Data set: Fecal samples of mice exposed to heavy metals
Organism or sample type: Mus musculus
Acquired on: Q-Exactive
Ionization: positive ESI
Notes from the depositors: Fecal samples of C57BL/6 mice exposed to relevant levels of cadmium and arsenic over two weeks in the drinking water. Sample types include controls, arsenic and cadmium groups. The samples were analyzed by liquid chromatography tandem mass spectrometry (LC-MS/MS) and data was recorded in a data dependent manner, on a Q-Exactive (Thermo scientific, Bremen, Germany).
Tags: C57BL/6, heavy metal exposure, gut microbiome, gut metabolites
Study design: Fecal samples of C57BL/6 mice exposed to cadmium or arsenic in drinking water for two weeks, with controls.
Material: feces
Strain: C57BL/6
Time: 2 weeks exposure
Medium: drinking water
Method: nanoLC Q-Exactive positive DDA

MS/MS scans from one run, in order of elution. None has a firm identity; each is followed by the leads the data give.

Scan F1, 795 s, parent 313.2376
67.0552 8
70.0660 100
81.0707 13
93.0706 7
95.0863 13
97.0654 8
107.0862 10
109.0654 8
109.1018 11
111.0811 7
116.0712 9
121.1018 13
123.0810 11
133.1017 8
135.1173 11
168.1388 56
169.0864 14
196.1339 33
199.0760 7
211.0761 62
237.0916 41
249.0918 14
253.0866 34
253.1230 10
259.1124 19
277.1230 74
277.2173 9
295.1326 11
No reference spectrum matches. No formula scored well. Small ions: 135.1173 C10H15+, 123.0810 C8H11O+, 121.1018 C9H13+, 111.0811 C7H11O+, 109.1018 C8H13+, 109.0654 C7H9O+, 107.0862 C8H11+, 97.0654 C6H9O+, 95.0863 C7H11+, 93.0706 C7H9+, 81.0707 C6H9+, 70.0660 C4H8N+, 67.0552 C5H7+. Possible markers: 70.0660 (proline immonium).

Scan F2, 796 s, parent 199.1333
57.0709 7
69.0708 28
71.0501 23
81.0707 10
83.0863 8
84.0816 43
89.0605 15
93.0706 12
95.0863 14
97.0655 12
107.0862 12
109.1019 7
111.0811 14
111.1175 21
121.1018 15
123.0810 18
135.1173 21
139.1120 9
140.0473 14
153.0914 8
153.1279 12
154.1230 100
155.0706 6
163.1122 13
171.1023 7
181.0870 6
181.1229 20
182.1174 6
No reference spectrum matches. No formula scored well. Mass differences fit H2O to 181.1229, 2 H2O to 163.1122, CH2O2 to 153.1279, CH2O2 + H2O to 135.1173. Small ions: 135.1173 C10H15+, 123.0810 C8H11O+, 121.1018 C9H13+, 111.1175 C8H15+, 111.0811 C7H11O+, 109.1019 C8H13+, 107.0862 C8H11+, 97.0655 C6H9O+, 95.0863 C7H11+, 93.0706 C7H9+, 89.0605 C4H9O2+, 83.0863 C6H11+, 81.0707 C6H9+, 71.0501 C4H7O+, 69.0708 C5H9+, 57.0709 C4H9+. Possible markers: 89.0605 (polyethylene glycol unit).

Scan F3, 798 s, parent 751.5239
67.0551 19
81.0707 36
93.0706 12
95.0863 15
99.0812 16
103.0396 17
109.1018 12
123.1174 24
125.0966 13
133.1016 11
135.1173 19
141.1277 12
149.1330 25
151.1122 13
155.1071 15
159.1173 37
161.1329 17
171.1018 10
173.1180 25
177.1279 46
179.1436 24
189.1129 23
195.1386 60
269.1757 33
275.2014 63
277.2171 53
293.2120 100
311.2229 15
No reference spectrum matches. Tentative formulas, best first: C39H75O13+, score 0.18; C38H76N2O10P+, score 0.10. Small ions: 161.1329 C12H17+, 159.1173 C12H15+, 149.1330 C11H17+, 135.1173 C10H15+, 133.1016 C10H13+, 125.0966 C8H13O+, 123.1174 C9H15+, 109.1018 C8H13+, 103.0396 C4H7O3+, 99.0812 C6H11O+, 95.0863 C7H11+, 93.0706 C7H9+, 81.0707 C6H9+, 67.0551 C5H7+.

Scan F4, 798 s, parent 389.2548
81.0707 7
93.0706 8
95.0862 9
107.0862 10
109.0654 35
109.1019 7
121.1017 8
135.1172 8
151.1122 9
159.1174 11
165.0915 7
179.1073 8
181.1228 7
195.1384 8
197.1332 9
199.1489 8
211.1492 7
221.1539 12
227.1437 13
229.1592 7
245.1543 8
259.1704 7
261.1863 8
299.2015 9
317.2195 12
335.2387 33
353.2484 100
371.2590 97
Best ion formula, uncertain: C20H37O7+. This ion alone may not settle the call. Some main peaks are unassigned, so the spectrum may be mixed.

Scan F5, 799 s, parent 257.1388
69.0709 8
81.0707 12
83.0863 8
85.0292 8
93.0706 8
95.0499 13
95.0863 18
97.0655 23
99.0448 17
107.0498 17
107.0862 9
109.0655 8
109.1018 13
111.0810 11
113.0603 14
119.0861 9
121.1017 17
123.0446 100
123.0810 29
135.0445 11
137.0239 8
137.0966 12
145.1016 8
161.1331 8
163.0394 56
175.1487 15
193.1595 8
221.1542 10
Best ion formula, uncertain: C13H21O5+.
Assigned peaks: 69.0709 = C5H9+ (C8H12O5 lost); 81.0707 = C6H9+ (C7H12O5 lost); 83.0863 = C6H11+ (C7H10O5 lost); 85.0292 = C4H5O2+ (C9H16O3 lost); 93.0706 = C7H9+ (C6H12O5 lost); 95.0499 = C6H7O+ (C7H14O4 lost); 95.0863 = C7H11+ (C6H10O5 lost); 97.0655 = C6H9O+ (C7H12O4 lost); 99.0448 = C5H7O2+ (C8H14O3 lost); 107.0498 = C7H7O+ (C6H14O4 lost); 107.0862 = C8H11+ (C5H10O5 lost); 109.0655 = C7H9O+ (C6H12O4 lost); 109.1018 = C8H13+ (C5H8O5 lost); 111.0810 = C7H11O+ (C6H10O4 lost); 113.0603 = C6H9O2+ (C7H12O3 lost); 119.0861 = C9H11+ (C4H10O5 lost); 121.1017 = C9H13+ (C4H8O5 lost); 123.0446 = C7H7O2+ (C6H14O3 lost); 123.0810 = C8H11O+ (C5H10O4 lost); 135.0445 = C8H7O2+ (C5H14O3 lost); 137.0239 = C7H5O3+ (C6H16O2 lost); 137.0966 = C9H13O+ (C4H8O4 lost); 145.1016 = C11H13+ (C2H8O5 lost); 161.1331 = C12H17+ (CH4O5 lost)

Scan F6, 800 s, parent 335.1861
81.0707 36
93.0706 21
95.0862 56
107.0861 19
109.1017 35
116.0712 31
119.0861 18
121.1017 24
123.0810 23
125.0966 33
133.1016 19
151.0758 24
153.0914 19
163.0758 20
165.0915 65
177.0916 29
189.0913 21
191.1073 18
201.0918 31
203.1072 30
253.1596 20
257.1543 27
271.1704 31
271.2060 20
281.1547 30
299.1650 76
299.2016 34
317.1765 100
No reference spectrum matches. No formula scored well. Mass differences fit H2O to 317.1765, 2 H2O to 299.1650, 3 H2O to 281.1547, CH2O2 + H2O to 271.1704. Small ions: 133.1016 C10H13+, 123.0810 C8H11O+, 121.1017 C9H13+, 119.0861 C9H11+, 116.0712 C5H10NO2+, 109.1017 C8H13+, 107.0861 C8H11+, 95.0862 C7H11+, 93.0706 C7H9+, 81.0707 C6H9+.

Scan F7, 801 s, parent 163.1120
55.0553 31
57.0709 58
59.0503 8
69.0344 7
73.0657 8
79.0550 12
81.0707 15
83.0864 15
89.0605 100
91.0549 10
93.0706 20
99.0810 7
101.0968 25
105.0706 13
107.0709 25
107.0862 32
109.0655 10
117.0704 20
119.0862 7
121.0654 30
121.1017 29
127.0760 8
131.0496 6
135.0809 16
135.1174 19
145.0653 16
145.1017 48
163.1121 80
The ion is C11H15O+.
Assigned peaks: 55.0553 = C4H7+ (C7H8O lost); 57.0709 = C4H9+ (C7H6O lost); 59.0503 = C3H7O+ (C8H8 lost); 69.0344 = C4H5O+ (C7H10 lost); 73.0657 = C4H9O+ (C7H6 lost); 79.0550 = C6H7+ (C5H8O lost); 81.0707 = C6H9+ (C5H6O lost); 83.0864 = C6H11+ (C5H4O lost); 91.0549 = C7H7+ (C4H8O lost); 93.0706 = C7H9+ (C4H6O lost); 99.0810 = C6H11O+ (C5H4 lost); 105.0706 = C8H9+ (C3H6O lost); 107.0862 = C8H11+ (C3H4O lost); 109.0655 = C7H9O+ (C4H6 lost); 117.0704 = C9H9+ (C2H6O lost); 119.0862 = C9H11+ (C2H4O lost); 121.0654 = C8H9O+ (C3H6 lost); 121.1017 = C9H13+ (C2H2O lost); 135.0809 = C9H11O+ (C2H4 lost); 135.1174 = C10H15+ (CO lost); 145.1017 = C11H13+ (H2O lost); 163.1121 = C11H15O+ (precursor)

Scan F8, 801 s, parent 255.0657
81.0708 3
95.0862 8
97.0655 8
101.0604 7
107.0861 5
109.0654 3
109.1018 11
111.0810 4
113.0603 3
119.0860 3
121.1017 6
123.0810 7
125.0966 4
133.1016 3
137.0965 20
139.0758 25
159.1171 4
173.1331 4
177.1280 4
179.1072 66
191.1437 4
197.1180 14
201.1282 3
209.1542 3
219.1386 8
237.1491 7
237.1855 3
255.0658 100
Best ion formula, uncertain: C15H11O4+. This ion alone may not settle the call.

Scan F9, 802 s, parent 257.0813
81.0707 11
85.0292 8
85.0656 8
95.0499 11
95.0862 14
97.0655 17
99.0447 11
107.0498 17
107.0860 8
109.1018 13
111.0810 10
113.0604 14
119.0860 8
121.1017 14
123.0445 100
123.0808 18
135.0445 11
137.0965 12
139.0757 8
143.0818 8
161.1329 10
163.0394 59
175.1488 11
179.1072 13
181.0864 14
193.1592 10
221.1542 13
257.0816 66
[M+H]+ of C15H12O4; a weak lead is Dihydrodaidzein, O=C1c2ccc(O)cc2OCC1c1ccc(O)cc1 or something close to it.
Possible structures for C15H12O4 [M+H]+ (probability): Dihydrodaidzein, O=C1c2ccc(O)cc2OCC1c1ccc(O)cc1, p=42%; 5-hydroxy-3-(4-hydroxyphenyl)-2,3-dihydrochromen-4-one, O=C1c2c(O)cccc2OCC1c1ccc(O)cc1, p=4%; Demethyl medicarpin, Oc1ccc2c(c1)OC1c3ccc(O)cc3OCC21, p=4%; other, p=50%
Assigned peaks: 85.0292 = C4H5O2+ (C11H8O2 lost); 95.0499 = C6H7O+ (C9H6O3 lost); 99.0447 = C5H7O2+ (C10H6O2 lost); 107.0498 = C7H7O+ (C8H6O3 lost); 123.0445 = C7H7O2+ (C8H6O2 lost); 135.0445 = C8H7O2+ (C7H6O2 lost); 163.0394 = C9H7O3+ (C6H6O lost); 257.0816 = C15H13O4+ (precursor)

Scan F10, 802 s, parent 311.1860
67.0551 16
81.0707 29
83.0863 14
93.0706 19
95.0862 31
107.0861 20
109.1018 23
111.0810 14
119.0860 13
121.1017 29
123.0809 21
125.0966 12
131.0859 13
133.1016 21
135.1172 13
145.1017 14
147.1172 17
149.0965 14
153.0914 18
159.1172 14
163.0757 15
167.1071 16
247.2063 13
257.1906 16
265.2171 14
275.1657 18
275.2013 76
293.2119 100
Best ion formula, uncertain: C17H27O5+.
Assigned peaks: 67.0551 = C5H7+; 81.0707 = C6H9+; 83.0863 = C6H11+; 93.0706 = C7H9+; 95.0862 = C7H11+; 107.0861 = C8H11+; 109.1018 = C8H13+; 111.0810 = C7H11O+; 119.0860 = C9H11+ (C8H16O5 lost); 121.1017 = C9H13+ (C8H14O5 lost); 123.0809 = C8H11O+ (C9H16O4 lost); 125.0966 = C8H13O+ (C9H14O4 lost); 131.0859 = C10H11+ (C7H16O5 lost); 133.1016 = C10H13+ (C7H14O5 lost); 135.1172 = C10H15+ (C7H12O5 lost); 145.1017 = C11H13+ (C6H14O5 lost); 147.1172 = C11H15+ (C6H12O5 lost); 149.0965 = C10H13O+ (C7H14O4 lost); 153.0914 = C9H13O2+ (C8H14O3 lost); 159.1172 = C12H15+ (C5H12O5 lost); 163.0757 = C10H11O2+ (C7H16O3 lost); 167.1071 = C10H15O2+ (C7H12O3 lost); 275.1657 = C17H23O3+ (2 H2O lost)

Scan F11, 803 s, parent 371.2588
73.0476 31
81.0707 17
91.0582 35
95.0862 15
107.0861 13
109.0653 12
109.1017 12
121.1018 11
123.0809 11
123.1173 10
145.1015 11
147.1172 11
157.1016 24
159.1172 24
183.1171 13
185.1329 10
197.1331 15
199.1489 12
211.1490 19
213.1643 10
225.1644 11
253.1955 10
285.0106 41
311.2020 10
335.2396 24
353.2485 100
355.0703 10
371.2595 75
Ion C24H35O3+, likely [M+H-2H2O]+ of C24H38O5; structure open. Likely class: Steroids and steroid derivatives.
Assigned peaks: 81.0707 = C6H9+; 95.0862 = C7H11+; 107.0861 = C8H11+; 109.0653 = C7H9O+; 109.1017 = C8H13+; 121.1018 = C9H13+; 123.0809 = C8H11O+; 123.1173 = C9H15+; 145.1015 = C11H13+; 147.1172 = C11H15+; 157.1016 = C12H13+; 159.1172 = C12H15+; 183.1171 = C14H15+ (C10H20O3 lost); 185.1329 = C14H17+ (C10H18O3 lost); 197.1331 = C15H17+ (C9H18O3 lost); 199.1489 = C15H19+ (C9H16O3 lost); 211.1490 = C16H19+ (C8H16O3 lost); 213.1643 = C16H21+ (C8H14O3 lost); 225.1644 = C17H21+ (C7H14O3 lost); 253.1955 = C19H25+ (C5H10O3 lost); 311.2020 = C21H27O2+ (C3H8O lost); 335.2396 = C24H31O+ (2 H2O lost); 353.2485 = C24H33O2+ (H2O lost); 371.2595 = C24H35O3+ (precursor)

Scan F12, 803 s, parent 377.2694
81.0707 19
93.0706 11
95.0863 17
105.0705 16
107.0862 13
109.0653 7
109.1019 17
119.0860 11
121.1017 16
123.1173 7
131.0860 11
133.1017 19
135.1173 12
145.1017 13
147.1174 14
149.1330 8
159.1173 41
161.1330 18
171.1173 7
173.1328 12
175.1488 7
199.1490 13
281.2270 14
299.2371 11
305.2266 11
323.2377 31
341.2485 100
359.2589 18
Tentatively Norcholic acid, CC(CC(=O)O)C1CCC2C3C(O)CC4CC(O)CCC4(C)C3CC(O)C12C (C23H38O5, [M+H-H2O]+). Likely class: Steroids and steroid derivatives.
Possible structures (probability): Norcholic acid, CC(CC(=O)O)C1CCC2C3C(O)CC4CC(O)CCC4(C)C3CC(O)C12C as [M+H-H2O]+, p=57%; Noravicholic acid, CC(CC(=O)O)C1C(O)CC2C3C(O)CC4CC(O)CCC4(C)C3CCC21C as [M+H-H2O]+, p=6%; CC(CC(=O)O)C1CCC2C3C=CC4CC(O)CCC4(C)C3CC(O)C12C as [M+H]+, p=5%; Norhyocholic acid, CC(CC(=O)O)C1CCC2C3C(O)C(O)C4CC(O)CCC4(C)C3CCC12C as [M+H-H2O]+, p=3%; other, p=29%
Assigned peaks: 81.0707 = C6H9+; 93.0706 = C7H9+; 95.0863 = C7H11+; 105.0705 = C8H9+; 107.0862 = C8H11+; 109.0653 = C7H9O+; 109.1019 = C8H13+; 119.0860 = C9H11+; 121.1017 = C9H13+; 123.1173 = C9H15+; 131.0860 = C10H11+; 133.1017 = C10H13+; 135.1173 = C10H15+; 145.1017 = C11H13+; 147.1174 = C11H15+; 149.1330 = C11H17+; 159.1173 = C12H15+; 161.1330 = C12H17+; 171.1173 = C13H15+; 173.1328 = C13H17+; 175.1488 = C13H19+; 199.1490 = C15H19+ (C8H18O4 lost); 281.2270 = C21H29+ (C2H8O4 lost); 299.2371 = C21H31O+ (C2H6O3 lost); 305.2266 = C23H29+ (H8O4 lost); 323.2377 = C23H31O+ (3 H2O lost); 341.2485 = C23H33O2+ (2 H2O lost); 359.2589 = C23H35O3+ (H2O lost)

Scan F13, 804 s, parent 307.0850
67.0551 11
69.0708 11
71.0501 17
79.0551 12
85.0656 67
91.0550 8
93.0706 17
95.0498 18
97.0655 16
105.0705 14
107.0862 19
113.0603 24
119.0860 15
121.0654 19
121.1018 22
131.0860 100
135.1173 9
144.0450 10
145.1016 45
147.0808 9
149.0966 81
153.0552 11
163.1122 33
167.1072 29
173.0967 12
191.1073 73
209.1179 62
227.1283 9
Best ion formula, uncertain: C12H19O7S+.
Possible structures for C12H18O7S [M+H]+ (probability): Sulfo jasmonate, O=C(O)CC1CCC(=O)C1CC=CCCOS(=O)(=O)O, p=24%; CC(C=CCC1C(=O)CCC1CC(=O)O)OS(=O)(=O)O, p=6%; other, p=70%
Assigned peaks: 67.0551 = C5H7+; 69.0708 = C5H9+; 71.0501 = C4H7O+; 79.0551 = C6H7+; 85.0656 = C5H9O+; 91.0550 = C7H7+; 93.0706 = C7H9+; 95.0498 = C6H7O+; 97.0655 = C6H9O+; 105.0705 = C8H9+; 107.0862 = C8H11+ (C4H8O7S lost); 113.0603 = C6H9O2+ (C6H10O5S lost); 119.0860 = C9H11+ (C3H8O7S lost); 121.0654 = C8H9O+ (C4H10O6S lost); 121.1018 = C9H13+ (C3H6O7S lost); 131.0860 = C10H11+ (C2H8O7S lost); 135.1173 = C10H15+ (C2H4O7S lost); 145.1016 = C11H13+ (CH6O7S lost); 147.0808 = C10H11O+ (C2H8O6S lost); 149.0966 = C10H13O+ (C2H6O6S lost); 153.0552 = C8H9O3+ (C4H10O4S lost); 163.1122 = C11H15O+ (CH4O6S lost); 167.1072 = C10H15O2+ (C2H4O5S lost); 209.1179 = C12H17O3+ (H2O4S lost); 227.1283 = C12H19O4+ (SO3 lost)

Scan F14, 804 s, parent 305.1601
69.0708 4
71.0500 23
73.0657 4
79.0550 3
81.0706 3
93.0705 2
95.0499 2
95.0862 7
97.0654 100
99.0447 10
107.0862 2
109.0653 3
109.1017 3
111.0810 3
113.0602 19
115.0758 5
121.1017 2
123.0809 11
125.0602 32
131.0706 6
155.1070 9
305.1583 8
Best ion formula, uncertain: C14H25O7+.
Assigned peaks: 71.0500 = C4H7O+; 73.0657 = C4H9O+; 95.0862 = C7H11+; 97.0654 = C6H9O+; 99.0447 = C5H7O2+; 113.0602 = C6H9O2+ (C8H16O5 lost); 115.0758 = C6H11O2+ (C8H14O5 lost); 123.0809 = C8H11O+ (C6H14O6 lost); 125.0602 = C7H9O2+ (C7H16O5 lost); 131.0706 = C6H11O3+ (C8H14O4 lost); 155.1070 = C9H15O2+ (C5H10O5 lost); 305.1583 = C14H25O7+ (precursor)

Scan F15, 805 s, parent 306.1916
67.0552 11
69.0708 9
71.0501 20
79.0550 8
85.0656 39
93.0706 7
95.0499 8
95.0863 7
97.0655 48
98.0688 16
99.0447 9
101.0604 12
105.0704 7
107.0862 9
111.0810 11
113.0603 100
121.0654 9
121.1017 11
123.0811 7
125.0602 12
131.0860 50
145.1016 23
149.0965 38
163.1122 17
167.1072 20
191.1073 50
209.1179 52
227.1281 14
Ion C14H28NO6+, likely [M+NH4]+ of C14H24O6; structure open.
Assigned peaks: 67.0552 = C5H7+; 69.0708 = C5H9+; 71.0501 = C4H7O+; 79.0550 = C6H7+; 85.0656 = C5H9O+; 93.0706 = C7H9+; 95.0499 = C6H7O+; 95.0863 = C7H11+; 97.0655 = C6H9O+; 99.0447 = C5H7O2+; 101.0604 = C5H9O2+; 105.0704 = C8H9+; 107.0862 = C8H11+ (C6H17NO6 lost); 111.0810 = C7H11O+ (C7H17NO5 lost); 113.0603 = C6H9O2+ (C8H19NO4 lost); 121.0654 = C8H9O+ (C6H19NO5 lost); 121.1017 = C9H13+ (C5H15NO6 lost); 123.0811 = C8H11O+ (C6H17NO5 lost); 125.0602 = C7H9O2+ (C7H19NO4 lost); 131.0860 = C10H11+ (C4H17NO6 lost); 145.1016 = C11H13+ (C3H15NO6 lost); 149.0965 = C10H13O+ (C4H15NO5 lost); 163.1122 = C11H15O+ (C3H13NO5 lost); 167.1072 = C10H15O2+ (C4H13NO4 lost); 191.1073 = C12H15O2+ (C2H13NO4 lost); 209.1179 = C12H17O3+ (C2H11NO3 lost); 227.1281 = C12H19O4+ (C2H9NO2 lost)
